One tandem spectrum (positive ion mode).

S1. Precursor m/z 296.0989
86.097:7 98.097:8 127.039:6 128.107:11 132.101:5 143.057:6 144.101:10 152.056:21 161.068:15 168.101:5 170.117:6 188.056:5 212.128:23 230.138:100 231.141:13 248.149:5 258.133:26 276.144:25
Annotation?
By mass alone: 98.097 C6H12N+, 86.097 C5H12N+. Ranked ion formulas (unconfirmed): C11H22NO4S2+ (score 0.45, explains 74%). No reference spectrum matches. It comes off at 20 s.

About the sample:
Source given for the study: food metagenome
MS platform: maXis
Extract: ethanol-water (9:1)
Method: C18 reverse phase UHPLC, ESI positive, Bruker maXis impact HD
Material: beverage
Setting: liquid
Food category: beverage_alcoholic
Study: GFOP - Food - Beverage - Data set 1
